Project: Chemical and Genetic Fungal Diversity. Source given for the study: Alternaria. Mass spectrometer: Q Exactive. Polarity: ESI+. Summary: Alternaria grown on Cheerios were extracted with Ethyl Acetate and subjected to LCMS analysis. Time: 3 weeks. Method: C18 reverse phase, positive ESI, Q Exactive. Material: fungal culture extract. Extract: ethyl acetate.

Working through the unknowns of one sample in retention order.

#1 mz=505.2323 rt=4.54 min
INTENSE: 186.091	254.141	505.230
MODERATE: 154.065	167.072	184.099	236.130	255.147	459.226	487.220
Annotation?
Likely formula C29H32N2O6 ([M+H]+, ion C29H33N2O6+).
Annotated peaks: 154.065: C11H8N+ | 167.072: C12H9N+• | 184.099: C12H12N2+• | 186.091: C12H12NO+ | 236.130: C16H16N2+• | 254.141: C16H18N2O+• | 459.226: C28H31N2O4+ (loss of CH2O2) | 505.230: C29H33N2O6+ precursor

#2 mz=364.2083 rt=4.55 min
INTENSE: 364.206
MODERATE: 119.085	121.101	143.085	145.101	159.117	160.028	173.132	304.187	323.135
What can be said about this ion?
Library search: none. Formula: undetermined. Losses from the precursor: C2H4O2 to 304.187. Fragments with one fitting formula: 173.132 C13H17+, 159.117 C12H15+, 145.101 C11H13+, 143.085 C11H11+, 121.101 C9H13+, 119.085 C9H11+.

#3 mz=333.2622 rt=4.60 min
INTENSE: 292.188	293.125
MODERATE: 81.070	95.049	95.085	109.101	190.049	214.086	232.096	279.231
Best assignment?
Best ion formula, uncertain: C18H37O5+. A better scan would help confirm this. Some main peaks are unassigned, so the spectrum may be mixed.
